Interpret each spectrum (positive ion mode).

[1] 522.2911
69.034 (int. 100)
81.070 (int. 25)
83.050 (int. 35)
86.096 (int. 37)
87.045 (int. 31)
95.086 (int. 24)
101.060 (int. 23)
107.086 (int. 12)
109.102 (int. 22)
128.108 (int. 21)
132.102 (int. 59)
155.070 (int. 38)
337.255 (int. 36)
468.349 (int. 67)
Best ion formula, uncertain: C24H44NO11+. Confidence 0.53. Eluted at 218 s.
Peak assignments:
  m/z 69.034 C4H5O+
  m/z 81.070 C6H9+
  m/z 83.050 C5H7O+
  m/z 87.045 C4H7O2+
  m/z 95.086 C7H11+
  m/z 101.060 C5H9O2+
  m/z 107.086 C8H11+
  m/z 109.102 C8H13+
  m/z 155.070 C8H11O3+

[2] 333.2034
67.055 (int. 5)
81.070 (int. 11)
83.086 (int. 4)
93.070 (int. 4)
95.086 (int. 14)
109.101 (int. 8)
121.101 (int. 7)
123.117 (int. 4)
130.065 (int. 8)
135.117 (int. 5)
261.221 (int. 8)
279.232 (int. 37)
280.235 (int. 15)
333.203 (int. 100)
C18H30NaO4+; most likely C18H30O4 as [M+Na]+. No structure assigned. A better scan would help confirm this. Confidence 0.73. Eluted at 218 s.
Peak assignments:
  m/z 67.055 C5H7+
  m/z 81.070 C6H9+
  m/z 83.086 C6H11+
  m/z 93.070 C7H9+
  m/z 95.086 C7H11+
  m/z 109.101 C8H13+
  m/z 121.101 C9H13+
  m/z 123.117 C9H15+
  m/z 135.117 C10H15+
  m/z 333.203 precursor

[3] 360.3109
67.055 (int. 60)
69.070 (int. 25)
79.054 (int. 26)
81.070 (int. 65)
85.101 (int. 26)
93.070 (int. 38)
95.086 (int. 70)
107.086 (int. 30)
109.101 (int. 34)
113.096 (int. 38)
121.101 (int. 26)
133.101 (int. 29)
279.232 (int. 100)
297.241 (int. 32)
C20H42NO4+; most likely C20H38O4 as [M+NH4]+. No structure assigned. Likely class: Fatty Acyls. Confidence 0.86. Eluted at 220 s.
Peak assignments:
  m/z 67.055 C5H7+
  m/z 69.070 C5H9+
  m/z 79.054 C6H7+
  m/z 81.070 C6H9+
  m/z 85.101 C6H13+
  m/z 93.070 C7H9+
  m/z 95.086 C7H11+
  m/z 107.086 C8H11+
  m/z 109.101 C8H13+
  m/z 113.096 C7H13O+
  m/z 121.101 C9H13+
  m/z 133.101 C10H13+
  m/z 279.232 C18H31O2+ loss of C2H11NO2
  m/z 297.241 C18H33O3+ loss of C2H9NO

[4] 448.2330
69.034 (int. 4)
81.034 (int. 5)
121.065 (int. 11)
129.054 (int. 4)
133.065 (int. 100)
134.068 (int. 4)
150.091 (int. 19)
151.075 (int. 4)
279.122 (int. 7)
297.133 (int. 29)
C24H34NO7+; most likely C24H30O7 as [M+NH4]+. No structure assigned. Likely class: Benzene and substituted derivatives. Confidence 0.89. Eluted at 220 s.
Peak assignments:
  m/z 69.034 C4H5O+
  m/z 81.034 C5H5O+
  m/z 121.065 C8H9O+
  m/z 133.065 C9H9O+
  m/z 150.091 C9H12NO+
  m/z 151.075 C9H11O2+
  m/z 279.122 C15H19O5+
  m/z 297.133 C15H21O6+

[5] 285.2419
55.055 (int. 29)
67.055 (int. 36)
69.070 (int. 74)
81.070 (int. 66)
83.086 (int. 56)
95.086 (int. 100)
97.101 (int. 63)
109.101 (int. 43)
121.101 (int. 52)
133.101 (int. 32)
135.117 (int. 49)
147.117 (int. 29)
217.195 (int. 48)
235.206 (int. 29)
The ion is C17H33O3+. Likely class: Fatty Acyls. Confidence 1.00. Eluted at 222 s.
Peak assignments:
  m/z 55.055 C4H7+
  m/z 67.055 C5H7+
  m/z 69.070 C5H9+
  m/z 81.070 C6H9+
  m/z 83.086 C6H11+
  m/z 95.086 C7H11+
  m/z 97.101 C7H13+
  m/z 109.101 C8H13+
  m/z 121.101 C9H13+
  m/z 133.101 C10H13+
  m/z 135.117 C10H15+
  m/z 147.117 C11H15+
  m/z 217.195 C16H25+ loss of CH8O3
  m/z 235.206 C16H27O+ loss of CH6O2

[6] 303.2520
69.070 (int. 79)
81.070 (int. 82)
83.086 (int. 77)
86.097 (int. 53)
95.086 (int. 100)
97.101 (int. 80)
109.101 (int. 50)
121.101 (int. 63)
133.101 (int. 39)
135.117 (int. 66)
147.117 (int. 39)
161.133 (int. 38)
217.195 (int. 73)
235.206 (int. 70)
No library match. Formula: undetermined. By mass alone: 97.101 C7H13+, 95.086 C7H11+, 86.097 C5H12N+, 83.086 C6H11+, 81.070 C6H9+, 69.070 C5H9+. Commonly read as 86.097 (leucine or isoleucine immonium), though other structures fit. Eluted at 223 s.

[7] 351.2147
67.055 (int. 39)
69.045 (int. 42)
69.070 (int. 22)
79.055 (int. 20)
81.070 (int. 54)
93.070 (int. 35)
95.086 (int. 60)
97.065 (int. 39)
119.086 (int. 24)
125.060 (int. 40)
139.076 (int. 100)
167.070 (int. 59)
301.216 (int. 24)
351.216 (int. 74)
Best ion formula, uncertain: C20H31O5+. A better scan would help confirm this. Confidence 0.61. Eluted at 225 s.
Peak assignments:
  m/z 67.055 C5H7+
  m/z 69.070 C5H9+
  m/z 79.055 C6H7+
  m/z 81.070 C6H9+
  m/z 93.070 C7H9+
  m/z 95.086 C7H11+
  m/z 97.065 C6H9O+
  m/z 119.086 C9H11+
  m/z 125.060 C7H9O2+
  m/z 139.076 C8H11O2+
  m/z 167.070 C9H11O3+
  m/z 351.216 precursor

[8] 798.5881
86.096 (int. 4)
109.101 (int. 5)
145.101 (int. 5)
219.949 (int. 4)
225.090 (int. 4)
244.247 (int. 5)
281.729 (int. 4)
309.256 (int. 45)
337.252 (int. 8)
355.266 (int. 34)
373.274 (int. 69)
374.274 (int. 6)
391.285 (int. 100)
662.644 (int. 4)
Likely 12-Ketolithocholic acid, CC(CCC(=O)O)C1CCC2C3CCC4CC(O)CCC4(C)C3CC(=O)C12C or a close isomer (C24H38O4, [2M+NH4]+). Likely class: Steroids and steroid derivatives. Another ion of the same compound would help confirm this. Confidence 0.77. Eluted at 227 s.
Peak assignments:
  m/z 86.096 C5H12N+
  m/z 109.101 C8H13+
  m/z 145.101 C11H13+
  m/z 225.090 C15H13O2+
  m/z 309.256 C23H33+
  m/z 337.252 C24H33O+
  m/z 373.274 C24H37O3+
  m/z 391.285 C24H39O4+

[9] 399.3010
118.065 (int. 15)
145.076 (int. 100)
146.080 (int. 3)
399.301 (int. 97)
Best ion formula, uncertain: C25H39N2O2+. Confidence 0.86. Eluted at 228 s.
Peak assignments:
  m/z 118.065 C8H8N+
  m/z 145.076 C9H9N2+
  m/z 399.301 precursor

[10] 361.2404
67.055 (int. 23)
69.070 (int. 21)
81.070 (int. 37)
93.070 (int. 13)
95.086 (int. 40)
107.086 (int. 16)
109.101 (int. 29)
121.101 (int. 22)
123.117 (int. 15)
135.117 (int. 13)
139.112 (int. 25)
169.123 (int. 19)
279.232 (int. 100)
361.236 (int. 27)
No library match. Tentative formulas, best first: C19H37O4S+ (96% of fragment height). If right, neutral C19H36O4S, [M+H]+. Under C19H37O4S+: main product ions: 279.232 C18H31O2+, 169.123 C10H17O2+, 139.112 C9H15O+, 135.117 C10H15+, 123.117 C9H15+, 121.101 C9H13+, 109.101 C8H13+, 107.086 C8H11+, 95.086 C7H11+, 93.070 C7H9+, 81.070 C6H9+, 69.070 C5H9+, 67.055 C5H7+. Eluted at 228 s.

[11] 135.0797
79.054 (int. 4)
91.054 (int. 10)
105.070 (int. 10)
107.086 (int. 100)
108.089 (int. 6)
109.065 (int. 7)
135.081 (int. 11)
C9H11O+; most likely C9H10O as [M+H]+. No structure assigned. Likely class: Benzene and substituted derivatives. Confidence 0.88. Eluted at 230 s.
Possible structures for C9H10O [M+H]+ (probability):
  3,4-Dimethylbenzaldehyde, Cc1ccc(C=O)cc1C: 15%
  2,4-Dimethylbenzaldehyde, Cc1ccc(C=O)c(C)c1: 7%
  3,5-Dimethylbenzaldehyde, Cc1cc(C)cc(C=O)c1: 4%
  not listed: 74%
Peak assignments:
  m/z 79.054 C6H7+ loss of C3H4O
  m/z 91.054 C7H7+ loss of C2H4O
  m/z 105.070 C8H9+ loss of CH2O
  m/z 107.086 C8H11+ loss of CO
  m/z 109.065 C7H9O+ loss of C2H2
  m/z 135.081 precursor

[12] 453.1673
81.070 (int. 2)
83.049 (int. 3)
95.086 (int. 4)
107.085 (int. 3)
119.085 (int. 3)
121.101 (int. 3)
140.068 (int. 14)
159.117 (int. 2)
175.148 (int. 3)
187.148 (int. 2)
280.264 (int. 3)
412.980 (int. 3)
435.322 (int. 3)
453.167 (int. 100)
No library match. Formula: undetermined. By mass alone: 159.117 C12H15+, 121.101 C9H13+, 119.085 C9H11+, 107.085 C8H11+, 95.086 C7H11+, 83.049 C5H7O+, 81.070 C6H9+. Eluted at 232 s.

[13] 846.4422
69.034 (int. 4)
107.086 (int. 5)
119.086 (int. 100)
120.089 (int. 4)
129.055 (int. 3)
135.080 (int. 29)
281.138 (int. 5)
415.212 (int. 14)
Best ion formula, uncertain: C48H64NO12+. Another ion of the same compound would help confirm this. Confidence 0.70. Eluted at 232 s.
Peak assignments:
  m/z 107.086 C8H11+
  m/z 119.086 C9H11+
  m/z 135.080 C9H11O+
  m/z 281.138 C15H21O5+
  m/z 415.212 C24H31O6+

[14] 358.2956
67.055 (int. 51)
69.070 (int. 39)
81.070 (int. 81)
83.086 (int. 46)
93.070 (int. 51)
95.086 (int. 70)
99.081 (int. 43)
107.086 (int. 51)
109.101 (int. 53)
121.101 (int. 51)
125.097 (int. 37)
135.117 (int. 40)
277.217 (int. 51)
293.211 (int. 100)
Best ion formula, uncertain: C20H40NO4+. Confidence 0.50. Eluted at 233 s.
Peak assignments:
  m/z 67.055 C5H7+
  m/z 69.070 C5H9+
  m/z 81.070 C6H9+
  m/z 83.086 C6H11+
  m/z 93.070 C7H9+
  m/z 95.086 C7H11+
  m/z 99.081 C6H11O+
  m/z 107.086 C8H11+
  m/z 109.101 C8H13+
  m/z 121.101 C9H13+
  m/z 125.097 C8H13O+
  m/z 135.117 C10H15+
  m/z 277.217 C18H29O2+ loss of C2H11NO2

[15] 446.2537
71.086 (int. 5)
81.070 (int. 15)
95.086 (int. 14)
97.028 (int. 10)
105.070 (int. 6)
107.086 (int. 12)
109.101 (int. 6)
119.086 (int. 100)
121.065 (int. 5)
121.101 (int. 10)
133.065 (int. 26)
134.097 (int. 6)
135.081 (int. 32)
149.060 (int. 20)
C25H36NO6+; most likely C25H32O6 as [M+NH4]+. No structure assigned. A better scan would help confirm this. Confidence 0.82. Eluted at 233 s.
Possible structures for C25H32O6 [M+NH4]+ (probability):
  Cc1ccc(C2OC(C(O)CO)C3OC(c4ccc(C)c(C)c4)OC(C)C3O2)cc1C: 12%
  Cc1ccc(C2OC3COC(c4ccc(C(C)C)cc4)OC3C(C(O)CO)O2)cc1C: 8%
  Cc1ccc(C2OCC3OC(c4ccc(C(C)C)cc4)OC(C(O)CO)C3O2)cc1C: 5%
  not listed: 75%
Peak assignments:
  m/z 71.086 C5H11+
  m/z 81.070 C6H9+
  m/z 95.086 C7H11+
  m/z 97.028 C5H5O2+
  m/z 105.070 C8H9+
  m/z 107.086 C8H11+
  m/z 109.101 C8H13+
  m/z 119.086 C9H11+
  m/z 121.065 C8H9O+
  m/z 121.101 C9H13+
  m/z 133.065 C9H9O+
  m/z 135.081 C9H11O+
  m/z 149.060 C9H9O2+

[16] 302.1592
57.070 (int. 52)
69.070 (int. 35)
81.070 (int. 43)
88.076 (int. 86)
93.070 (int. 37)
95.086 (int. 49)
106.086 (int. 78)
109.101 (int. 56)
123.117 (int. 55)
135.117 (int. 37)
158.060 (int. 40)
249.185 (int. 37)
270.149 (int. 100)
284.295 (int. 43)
Best ion formula, uncertain: C14H24NO6+. A better scan would help confirm this. Confidence 0.75. Eluted at 236 s.
Peak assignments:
  m/z 57.070 C4H9+
  m/z 69.070 C5H9+
  m/z 81.070 C6H9+
  m/z 93.070 C7H9+
  m/z 95.086 C7H11+
  m/z 109.101 C8H13+
  m/z 123.117 C9H15+
  m/z 135.117 C10H15+
  m/z 158.060 C10H8NO+

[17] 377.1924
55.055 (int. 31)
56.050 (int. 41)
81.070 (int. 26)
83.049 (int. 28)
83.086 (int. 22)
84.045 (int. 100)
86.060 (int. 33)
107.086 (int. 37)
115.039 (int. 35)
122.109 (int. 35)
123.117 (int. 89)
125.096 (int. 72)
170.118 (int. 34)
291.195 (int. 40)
Best ion formula, uncertain: C19H30NaO6+. A better scan would help confirm this. Confidence 0.76. Eluted at 236 s.
Peak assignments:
  m/z 55.055 C4H7+
  m/z 81.070 C6H9+
  m/z 83.049 C5H7O+
  m/z 83.086 C6H11+
  m/z 107.086 C8H11+
  m/z 115.039 C5H7O3+
  m/z 123.117 C9H15+
  m/z 125.096 C8H13O+
  m/z 291.195 C18H27O3+ loss of CH3NaO3

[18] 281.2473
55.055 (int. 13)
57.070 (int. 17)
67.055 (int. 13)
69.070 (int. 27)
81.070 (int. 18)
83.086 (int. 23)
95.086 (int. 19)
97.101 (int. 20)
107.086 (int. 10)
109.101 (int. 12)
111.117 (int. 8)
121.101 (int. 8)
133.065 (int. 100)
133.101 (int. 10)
The ion is C18H33O2+. Confidence 1.00. Eluted at 237 s.
Peak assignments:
  m/z 55.055 C4H7+
  m/z 57.070 C4H9+
  m/z 67.055 C5H7+
  m/z 69.070 C5H9+
  m/z 81.070 C6H9+
  m/z 83.086 C6H11+
  m/z 95.086 C7H11+
  m/z 97.101 C7H13+
  m/z 107.086 C8H11+
  m/z 109.101 C8H13+
  m/z 111.117 C8H15+
  m/z 121.101 C9H13+
  m/z 133.101 C10H13+

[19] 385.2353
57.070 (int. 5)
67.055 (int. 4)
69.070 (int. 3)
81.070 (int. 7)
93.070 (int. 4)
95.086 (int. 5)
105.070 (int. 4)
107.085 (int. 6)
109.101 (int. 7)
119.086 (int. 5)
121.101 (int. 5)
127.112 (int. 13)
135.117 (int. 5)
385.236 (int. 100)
C22H34NaO4+; most likely C22H34O4 as [M+Na]+. No structure assigned. A better scan would help confirm this. Confidence 0.88. Eluted at 239 s.
Peak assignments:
  m/z 57.070 C4H9+
  m/z 67.055 C5H7+
  m/z 69.070 C5H9+
  m/z 81.070 C6H9+
  m/z 93.070 C7H9+
  m/z 95.086 C7H11+
  m/z 105.070 C8H9+
  m/z 107.085 C8H11+
  m/z 109.101 C8H13+
  m/z 119.086 C9H11+
  m/z 121.101 C9H13+
  m/z 127.112 C8H15O+
  m/z 135.117 C10H15+
  m/z 385.236 precursor

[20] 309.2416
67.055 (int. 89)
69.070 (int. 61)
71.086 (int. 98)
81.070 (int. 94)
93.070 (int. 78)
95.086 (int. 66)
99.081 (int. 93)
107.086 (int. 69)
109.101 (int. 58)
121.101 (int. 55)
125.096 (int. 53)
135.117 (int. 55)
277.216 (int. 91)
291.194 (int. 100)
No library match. Formula: undetermined. Neutral losses: CH4O to 277.216. By mass alone: 135.117 C10H15+, 125.096 C8H13O+, 121.101 C9H13+, 109.101 C8H13+, 107.086 C8H11+, 99.081 C6H11O+, 95.086 C7H11+, 93.070 C7H9+, 81.070 C6H9+, 71.086 C5H11+, 69.070 C5H9+, 67.055 C5H7+. Eluted at 241 s.

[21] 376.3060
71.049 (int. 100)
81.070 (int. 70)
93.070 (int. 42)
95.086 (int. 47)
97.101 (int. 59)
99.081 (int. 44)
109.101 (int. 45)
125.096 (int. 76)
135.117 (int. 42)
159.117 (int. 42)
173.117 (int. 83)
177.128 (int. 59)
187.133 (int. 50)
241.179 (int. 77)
C20H42NO5+; most likely C20H38O5 as [M+NH4]+. No structure assigned. Likely class: Fatty Acyls. Confidence 0.89. Eluted at 243 s.
Peak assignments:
  m/z 71.049 C4H7O+
  m/z 81.070 C6H9+
  m/z 93.070 C7H9+
  m/z 95.086 C7H11+
  m/z 97.101 C7H13+
  m/z 99.081 C6H11O+
  m/z 109.101 C8H13+
  m/z 125.096 C8H13O+
  m/z 135.117 C10H15+
  m/z 159.117 C12H15+
  m/z 173.117 C9H17O3+
  m/z 177.128 C12H17O+
  m/z 187.133 C10H19O3+

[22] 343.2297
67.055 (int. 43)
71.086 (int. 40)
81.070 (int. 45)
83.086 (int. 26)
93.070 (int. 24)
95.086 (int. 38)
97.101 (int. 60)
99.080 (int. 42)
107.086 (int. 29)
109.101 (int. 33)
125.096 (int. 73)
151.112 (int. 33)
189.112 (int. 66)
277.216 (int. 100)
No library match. Formula: undetermined. By mass alone: 151.112 C10H15O+, 109.101 C8H13+, 107.086 C8H11+, 97.101 C7H13+, 95.086 C7H11+, 93.070 C7H9+, 83.086 C6H11+, 81.070 C6H9+, 71.086 C5H11+, 67.055 C5H7+. Eluted at 245 s.

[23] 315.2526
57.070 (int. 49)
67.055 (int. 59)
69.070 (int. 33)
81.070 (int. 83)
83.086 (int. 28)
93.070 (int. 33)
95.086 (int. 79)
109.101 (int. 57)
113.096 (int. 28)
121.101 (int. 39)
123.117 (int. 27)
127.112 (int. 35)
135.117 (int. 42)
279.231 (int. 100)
C18H35O4+; most likely C18H34O4 as [M+H]+. No structure assigned. Likely class: Fatty Acyls. Confidence 0.90. Eluted at 246 s.
Peak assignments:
  m/z 57.070 C4H9+
  m/z 67.055 C5H7+
  m/z 69.070 C5H9+
  m/z 81.070 C6H9+
  m/z 83.086 C6H11+
  m/z 93.070 C7H9+
  m/z 95.086 C7H11+
  m/z 109.101 C8H13+
  m/z 113.096 C7H13O+
  m/z 121.101 C9H13+
  m/z 123.117 C9H15+
  m/z 127.112 C8H15O+
  m/z 135.117 C10H15+
  m/z 279.231 C18H31O2+ loss of 2 H2O

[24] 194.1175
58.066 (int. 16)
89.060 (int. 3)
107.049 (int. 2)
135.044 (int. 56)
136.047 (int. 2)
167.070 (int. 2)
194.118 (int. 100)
C11H16NO2+; most likely C11H16NO2 as [M]+. No structure assigned. Confidence 0.87. Eluted at 248 s.
Possible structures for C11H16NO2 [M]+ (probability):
  (4-carboxyphenyl)methyl-trimethylazanium, C[N+](C)(C)Cc1ccc(C(=O)O)cc1: 57%
  (3-carboxyphenyl)methyl-trimethylazanium, C[N+](C)(C)Cc1cccc(C(=O)O)c1: 6%
  not listed: 37%
Peak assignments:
  m/z 58.066 C3H8N+
  m/z 107.049 C7H7O+ loss of C4H9NO
  m/z 135.044 C8H7O2+ loss of C3H9N
  m/z 194.118 precursor

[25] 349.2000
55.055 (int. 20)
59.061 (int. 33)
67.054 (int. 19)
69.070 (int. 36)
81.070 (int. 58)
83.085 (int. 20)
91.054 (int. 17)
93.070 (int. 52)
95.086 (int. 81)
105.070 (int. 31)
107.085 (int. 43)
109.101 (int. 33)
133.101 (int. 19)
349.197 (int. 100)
C20H29O5+; most likely C20H28O5 as [M+H]+. No structure assigned. A better scan would help confirm this. Confidence 0.83. Eluted at 249 s.
Peak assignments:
  m/z 55.055 C4H7+
  m/z 67.054 C5H7+
  m/z 69.070 C5H9+
  m/z 81.070 C6H9+
  m/z 83.085 C6H11+
  m/z 91.054 C7H7+
  m/z 93.070 C7H9+
  m/z 95.086 C7H11+
  m/z 105.070 C8H9+
  m/z 107.085 C8H11+
  m/z 109.101 C8H13+
  m/z 133.101 C10H13+

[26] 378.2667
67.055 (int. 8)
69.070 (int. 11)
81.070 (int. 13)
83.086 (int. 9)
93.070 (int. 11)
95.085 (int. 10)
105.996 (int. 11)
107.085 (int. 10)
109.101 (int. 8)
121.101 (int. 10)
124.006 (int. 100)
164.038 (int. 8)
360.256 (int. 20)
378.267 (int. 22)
Best ion formula, uncertain: C19H40NO4S+. Confidence 0.57. Eluted at 249 s.
Peak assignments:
  m/z 67.055 C5H7+
  m/z 69.070 C5H9+
  m/z 81.070 C6H9+
  m/z 83.086 C6H11+
  m/z 93.070 C7H9+
  m/z 95.085 C7H11+
  m/z 105.996 C2H4NO2S+
  m/z 107.085 C8H11+
  m/z 109.101 C8H13+
  m/z 121.101 C9H13+
  m/z 124.006 C2H6NO3S+
  m/z 164.038 C5H10NO3S+
  m/z 360.256 C19H38NO3S+ loss of H2O
  m/z 378.267 precursor

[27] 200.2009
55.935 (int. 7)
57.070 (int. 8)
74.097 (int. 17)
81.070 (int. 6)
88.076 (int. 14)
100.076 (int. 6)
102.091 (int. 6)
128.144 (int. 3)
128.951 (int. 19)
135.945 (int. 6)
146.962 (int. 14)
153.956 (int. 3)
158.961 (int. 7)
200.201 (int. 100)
C12H26NO+; most likely C12H25NO as [M+H]+. No structure assigned. Confidence 0.93. Eluted at 251 s.
Peak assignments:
  m/z 57.070 C4H9+
  m/z 74.097 C4H12N+
  m/z 81.070 C6H9+
  m/z 88.076 C4H10NO+
  m/z 100.076 C5H10NO+
  m/z 102.091 C5H12NO+ loss of C7H14
  m/z 128.144 C8H18N+ loss of C4H8O
  m/z 200.201 precursor

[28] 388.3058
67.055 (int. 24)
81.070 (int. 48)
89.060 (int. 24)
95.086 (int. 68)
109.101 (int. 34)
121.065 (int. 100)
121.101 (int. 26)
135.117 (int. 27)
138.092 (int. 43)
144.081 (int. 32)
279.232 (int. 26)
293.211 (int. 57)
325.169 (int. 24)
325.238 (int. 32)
Best ion formula, uncertain: C21H42NO5+. Confidence 0.55. Eluted at 251 s.
Peak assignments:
  m/z 67.055 C5H7+
  m/z 81.070 C6H9+
  m/z 95.086 C7H11+
  m/z 109.101 C8H13+
  m/z 121.065 C8H9O+
  m/z 121.101 C9H13+
  m/z 135.117 C10H15+
  m/z 138.092 C8H12NO+
  m/z 144.081 C10H10N+
  m/z 279.232 C18H31O2+
  m/z 293.211 C18H29O3+ loss of C3H13NO2
  m/z 325.238 C19H33O4+ loss of C2H9NO

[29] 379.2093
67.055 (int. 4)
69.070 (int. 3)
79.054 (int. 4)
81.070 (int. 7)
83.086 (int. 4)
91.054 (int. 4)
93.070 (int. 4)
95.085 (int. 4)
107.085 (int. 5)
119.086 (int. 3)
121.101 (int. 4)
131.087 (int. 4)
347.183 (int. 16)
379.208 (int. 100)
Best ion formula, uncertain: C19H32NaO6+. Confidence 0.76. Eluted at 251 s.
Peak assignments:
  m/z 67.055 C5H7+
  m/z 69.070 C5H9+
  m/z 79.054 C6H7+
  m/z 81.070 C6H9+
  m/z 83.086 C6H11+
  m/z 91.054 C7H7+
  m/z 93.070 C7H9+
  m/z 95.085 C7H11+
  m/z 107.085 C8H11+
  m/z 119.086 C9H11+
  m/z 121.101 C9H13+
  m/z 131.087 C10H11+
  m/z 347.183 C18H28NaO5+ loss of CH4O
  m/z 379.208 precursor

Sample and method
Source given for the study: environmental samples
Mass spectrometer: Q Exactive
Preparation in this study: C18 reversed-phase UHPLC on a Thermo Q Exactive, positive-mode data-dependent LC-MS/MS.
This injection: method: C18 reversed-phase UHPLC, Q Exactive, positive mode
Dataset: EMP 500 Metabolomics
